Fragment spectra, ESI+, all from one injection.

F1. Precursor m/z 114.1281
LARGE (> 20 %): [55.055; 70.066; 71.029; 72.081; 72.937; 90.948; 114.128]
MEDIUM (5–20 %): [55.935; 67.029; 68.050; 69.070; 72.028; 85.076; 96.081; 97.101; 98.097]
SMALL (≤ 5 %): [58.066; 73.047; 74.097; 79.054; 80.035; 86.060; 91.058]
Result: Neutral losses: C3H6 to 72.081, C2H7N to 69.070, C3H9N to 55.055. Ion C7H16N+, likely [M+H]+ of C7H15N; structure open. Estimated probability 0.76. Elutes at 2.1 min.

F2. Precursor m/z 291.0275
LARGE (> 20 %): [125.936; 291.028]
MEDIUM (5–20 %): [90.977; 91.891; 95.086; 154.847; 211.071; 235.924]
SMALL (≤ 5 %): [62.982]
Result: Neutral losses: SO3 to 211.071. By mass alone: 95.086 C7H11+. Elutes at 3.2 min.

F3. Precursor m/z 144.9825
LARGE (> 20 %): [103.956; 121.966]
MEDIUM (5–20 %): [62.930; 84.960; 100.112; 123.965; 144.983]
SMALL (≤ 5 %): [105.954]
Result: Reads as inorganic or metal-containing ion. Estimated probability 0.80. Elutes at 3.6 min.

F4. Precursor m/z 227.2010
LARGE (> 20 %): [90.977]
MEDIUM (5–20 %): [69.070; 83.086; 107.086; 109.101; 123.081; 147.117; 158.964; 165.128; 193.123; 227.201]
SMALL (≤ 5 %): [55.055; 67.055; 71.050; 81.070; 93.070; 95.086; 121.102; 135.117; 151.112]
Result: Composition C14H27O2+; not identified further. Much of the strong signal is not assigned to this ion. Elutes at 3.7 min.

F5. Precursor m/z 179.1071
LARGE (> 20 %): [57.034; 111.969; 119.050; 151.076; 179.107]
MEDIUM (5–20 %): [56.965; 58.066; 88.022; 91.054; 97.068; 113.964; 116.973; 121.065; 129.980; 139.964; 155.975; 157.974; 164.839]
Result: Neutral losses: C2H4 to 151.076. Main product ions: 151.076 C9H11O2+, 121.065 C8H9O+, 119.050 C8H7O+, 91.054 C7H7+, 57.034 C3H5O+. Tentative composition C11H15O2+. Estimated probability 0.68. Elutes at 4.5 min.

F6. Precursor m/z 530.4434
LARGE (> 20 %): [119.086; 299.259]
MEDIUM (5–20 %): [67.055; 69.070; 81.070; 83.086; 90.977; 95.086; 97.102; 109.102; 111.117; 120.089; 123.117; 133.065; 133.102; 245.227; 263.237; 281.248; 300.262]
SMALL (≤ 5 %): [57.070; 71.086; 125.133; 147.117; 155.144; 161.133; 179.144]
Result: Candidate ion formulas, none certain: C30H60NO6+ 0.62. If right, neutral C30H56O6, [M+NH4]+. Assuming C30H60NO6+: assigned ions: 299.259 C18H35O3+, 281.248 C18H33O2+, 119.086 C9H11+. Elutes at 6.7 min.

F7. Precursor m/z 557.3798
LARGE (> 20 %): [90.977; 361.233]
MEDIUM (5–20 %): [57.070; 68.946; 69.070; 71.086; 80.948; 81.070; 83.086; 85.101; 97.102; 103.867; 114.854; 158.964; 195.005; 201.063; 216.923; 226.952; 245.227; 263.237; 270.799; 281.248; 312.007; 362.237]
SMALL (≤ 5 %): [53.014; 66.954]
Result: By mass alone: 97.102 C7H13+, 81.070 C6H9+, 69.070 C5H9+. Elutes at 6.8 min.

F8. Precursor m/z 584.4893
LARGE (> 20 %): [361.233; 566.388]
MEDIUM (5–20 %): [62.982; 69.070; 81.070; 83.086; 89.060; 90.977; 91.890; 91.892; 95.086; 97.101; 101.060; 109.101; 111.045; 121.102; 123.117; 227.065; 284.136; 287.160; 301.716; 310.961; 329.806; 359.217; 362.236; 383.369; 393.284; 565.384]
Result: By mass alone: 97.101 C7H13+, 89.060 C4H9O2+, 81.070 C6H9+. Elutes at 7.0 min.

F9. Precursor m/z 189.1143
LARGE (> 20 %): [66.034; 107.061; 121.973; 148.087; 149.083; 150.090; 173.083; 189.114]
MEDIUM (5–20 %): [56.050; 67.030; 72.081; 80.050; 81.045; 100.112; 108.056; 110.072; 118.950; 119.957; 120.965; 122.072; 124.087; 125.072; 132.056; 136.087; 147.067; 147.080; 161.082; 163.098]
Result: Neutral losses: C3H6 to 147.067. Tentative composition C10H13N4+. Estimated probability 0.69. Elutes at 7.3 min.

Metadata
Species: Homo sapiens
Mass spectrometer: Q Exactive
Study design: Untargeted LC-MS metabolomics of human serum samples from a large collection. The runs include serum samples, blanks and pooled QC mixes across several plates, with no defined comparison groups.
Material: serum
Dataset: U19 T1000 Serum Untargeted Metabolomics
Repository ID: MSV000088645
